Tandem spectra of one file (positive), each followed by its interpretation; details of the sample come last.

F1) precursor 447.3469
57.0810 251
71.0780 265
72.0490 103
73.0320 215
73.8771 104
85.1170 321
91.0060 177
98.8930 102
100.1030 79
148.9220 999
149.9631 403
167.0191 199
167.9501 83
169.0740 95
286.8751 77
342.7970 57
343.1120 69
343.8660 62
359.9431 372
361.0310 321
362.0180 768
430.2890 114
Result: Tentative composition C28H47O4+. Some main peaks are unassigned, so the spectrum may be mixed. Eluted at 3444 s.

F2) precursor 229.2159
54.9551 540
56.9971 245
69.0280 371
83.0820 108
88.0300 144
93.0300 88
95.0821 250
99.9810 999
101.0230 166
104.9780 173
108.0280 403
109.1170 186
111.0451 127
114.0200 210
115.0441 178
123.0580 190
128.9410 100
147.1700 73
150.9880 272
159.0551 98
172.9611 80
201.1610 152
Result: Tentative composition C14H29O2+. This spectrum alone may not be enough to confirm it. Some main peaks are unassigned, so the spectrum may be mixed. Eluted at 3445 s.

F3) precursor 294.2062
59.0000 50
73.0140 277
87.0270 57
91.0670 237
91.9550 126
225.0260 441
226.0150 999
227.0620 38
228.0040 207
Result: Tentative composition C17H28NO3+. This scan alone may not settle the call. Some main peaks are unassigned, so the spectrum may be mixed. Eluted at 3445 s.

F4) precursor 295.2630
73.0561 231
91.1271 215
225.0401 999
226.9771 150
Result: Reads as siloxane background ion. Eluted at 3446 s.

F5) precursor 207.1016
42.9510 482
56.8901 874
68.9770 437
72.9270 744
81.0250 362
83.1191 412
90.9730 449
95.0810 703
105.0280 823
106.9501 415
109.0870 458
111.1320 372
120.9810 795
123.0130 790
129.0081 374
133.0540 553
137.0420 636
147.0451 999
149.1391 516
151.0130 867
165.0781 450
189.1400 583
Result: Tentative composition C12H15O3+. Some main peaks are unassigned, so the spectrum may be mixed. Eluted at 3446 s.

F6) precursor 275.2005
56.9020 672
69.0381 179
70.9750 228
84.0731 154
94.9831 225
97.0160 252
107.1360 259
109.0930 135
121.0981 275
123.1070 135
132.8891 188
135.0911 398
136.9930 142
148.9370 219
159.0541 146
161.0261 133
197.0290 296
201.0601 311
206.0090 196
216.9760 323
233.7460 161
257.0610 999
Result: No formula scored well. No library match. Eluted at 3446 s.

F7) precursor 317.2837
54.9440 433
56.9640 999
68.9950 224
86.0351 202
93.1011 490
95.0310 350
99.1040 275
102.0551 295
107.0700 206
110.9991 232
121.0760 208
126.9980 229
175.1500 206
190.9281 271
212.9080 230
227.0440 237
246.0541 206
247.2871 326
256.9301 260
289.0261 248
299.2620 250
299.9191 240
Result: No formula scored well. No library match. Eluted at 3446 s.

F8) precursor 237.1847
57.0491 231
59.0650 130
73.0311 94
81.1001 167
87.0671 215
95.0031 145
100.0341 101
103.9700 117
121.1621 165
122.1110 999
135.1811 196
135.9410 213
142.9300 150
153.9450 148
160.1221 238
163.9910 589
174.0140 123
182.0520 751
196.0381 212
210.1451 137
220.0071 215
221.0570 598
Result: Tentative composition C15H25O2+. Some main peaks are unassigned, so the spectrum may be mixed. Eluted at 3446 s.

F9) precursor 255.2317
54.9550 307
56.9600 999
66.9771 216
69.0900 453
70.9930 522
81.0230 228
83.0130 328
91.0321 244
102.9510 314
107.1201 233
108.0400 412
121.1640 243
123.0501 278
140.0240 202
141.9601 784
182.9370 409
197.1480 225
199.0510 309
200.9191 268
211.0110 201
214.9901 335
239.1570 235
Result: Tentative composition C16H31O2+. Some main peaks are unassigned, so the spectrum may be mixed. Eluted at 3446 s.

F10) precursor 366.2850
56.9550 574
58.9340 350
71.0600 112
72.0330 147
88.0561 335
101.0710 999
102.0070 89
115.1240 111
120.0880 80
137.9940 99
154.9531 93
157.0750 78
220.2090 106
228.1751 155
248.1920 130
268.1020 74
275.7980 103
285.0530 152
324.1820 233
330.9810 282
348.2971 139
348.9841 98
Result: No formula scored well. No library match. Eluted at 3446 s.

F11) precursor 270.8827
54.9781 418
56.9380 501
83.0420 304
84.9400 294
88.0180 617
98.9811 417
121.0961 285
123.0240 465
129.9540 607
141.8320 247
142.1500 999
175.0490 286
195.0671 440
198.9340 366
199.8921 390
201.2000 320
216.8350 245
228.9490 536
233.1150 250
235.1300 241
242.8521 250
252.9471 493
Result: No formula scored well. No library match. Eluted at 3447 s.

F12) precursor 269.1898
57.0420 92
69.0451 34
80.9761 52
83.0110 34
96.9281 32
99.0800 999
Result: Ranked ion formulas (unconfirmed): C19H25O+ (27% of fragment height). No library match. Eluted at 3447 s.

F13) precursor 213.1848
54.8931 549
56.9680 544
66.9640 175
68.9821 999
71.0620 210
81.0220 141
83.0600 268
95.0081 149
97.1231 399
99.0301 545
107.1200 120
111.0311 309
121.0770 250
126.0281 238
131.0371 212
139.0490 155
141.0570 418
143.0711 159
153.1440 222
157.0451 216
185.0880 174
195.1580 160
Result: Tentative composition C13H25O2+. Some main peaks are unassigned, so the spectrum may be mixed. Eluted at 3447 s.

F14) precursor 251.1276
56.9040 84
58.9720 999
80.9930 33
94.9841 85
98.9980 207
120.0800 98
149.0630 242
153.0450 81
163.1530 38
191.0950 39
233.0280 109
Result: Tentative composition C14H19O4+. This scan alone may not settle the call. Some main peaks are unassigned, so the spectrum may be mixed. Eluted at 3447 s.

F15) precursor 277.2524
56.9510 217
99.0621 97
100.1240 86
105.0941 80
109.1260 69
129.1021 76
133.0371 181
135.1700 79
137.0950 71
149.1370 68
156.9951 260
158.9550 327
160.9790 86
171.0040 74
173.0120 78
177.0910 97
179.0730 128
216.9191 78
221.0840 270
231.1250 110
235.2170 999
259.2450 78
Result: Tentative composition C19H33O+. Some main peaks are unassigned, so the spectrum may be mixed. Eluted at 3447 s.

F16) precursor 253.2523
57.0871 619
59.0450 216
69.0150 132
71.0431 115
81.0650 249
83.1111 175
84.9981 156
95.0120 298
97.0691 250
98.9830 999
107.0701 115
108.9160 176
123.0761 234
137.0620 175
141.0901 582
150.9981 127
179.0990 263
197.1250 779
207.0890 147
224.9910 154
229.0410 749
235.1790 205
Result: No formula scored well. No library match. Eluted at 3447 s.

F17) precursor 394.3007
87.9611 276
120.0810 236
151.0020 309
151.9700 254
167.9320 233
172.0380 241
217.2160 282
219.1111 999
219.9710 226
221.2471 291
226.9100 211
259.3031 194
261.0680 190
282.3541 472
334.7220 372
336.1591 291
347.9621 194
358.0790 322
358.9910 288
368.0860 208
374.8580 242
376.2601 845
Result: No formula scored well. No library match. Eluted at 3447 s.

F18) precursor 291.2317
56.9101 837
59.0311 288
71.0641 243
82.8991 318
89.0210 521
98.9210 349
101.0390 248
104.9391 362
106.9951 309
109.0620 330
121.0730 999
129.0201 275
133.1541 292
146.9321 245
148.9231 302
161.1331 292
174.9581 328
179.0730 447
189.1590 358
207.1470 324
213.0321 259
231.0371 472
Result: Tentative composition C19H31O2+. Some main peaks are unassigned, so the spectrum may be mixed. Eluted at 3448 s.

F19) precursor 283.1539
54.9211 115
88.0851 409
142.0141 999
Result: Tentative composition C15H23O5+. This ion alone may not settle the call. Some main peaks are unassigned, so the spectrum may be mixed. Eluted at 3448 s.

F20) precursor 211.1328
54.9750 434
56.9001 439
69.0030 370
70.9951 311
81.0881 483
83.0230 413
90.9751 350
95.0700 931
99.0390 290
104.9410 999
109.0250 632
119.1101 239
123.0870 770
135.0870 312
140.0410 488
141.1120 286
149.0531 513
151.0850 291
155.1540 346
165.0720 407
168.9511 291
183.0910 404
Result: Tentative composition C12H19O3+. Eluted at 3448 s.

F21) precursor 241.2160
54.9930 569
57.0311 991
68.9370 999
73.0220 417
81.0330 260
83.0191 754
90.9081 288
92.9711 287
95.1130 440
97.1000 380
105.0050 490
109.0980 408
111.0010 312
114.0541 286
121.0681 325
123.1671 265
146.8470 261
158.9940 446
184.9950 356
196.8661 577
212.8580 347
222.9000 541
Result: Tentative composition C15H29O2+. This scan alone may not settle the call. Some main peaks are unassigned, so the spectrum may be mixed. Eluted at 3448 s.

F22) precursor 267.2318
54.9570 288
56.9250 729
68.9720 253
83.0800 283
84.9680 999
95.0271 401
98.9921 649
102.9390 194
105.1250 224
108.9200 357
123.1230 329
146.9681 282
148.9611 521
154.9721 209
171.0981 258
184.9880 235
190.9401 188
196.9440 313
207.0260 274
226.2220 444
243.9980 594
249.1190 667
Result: Tentative composition C17H31O2+. Some main peaks are unassigned, so the spectrum may be mixed. Eluted at 3450 s.

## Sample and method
Organism: Homo sapiens
Acquired on: Orbitrap Eclipse
Method: MS/MS in quadrupole linear ion trap
Material: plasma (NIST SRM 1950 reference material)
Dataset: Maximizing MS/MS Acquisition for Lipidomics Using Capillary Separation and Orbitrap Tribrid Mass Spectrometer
Keywords: lipidomics, nanoLC, tribrid instrument
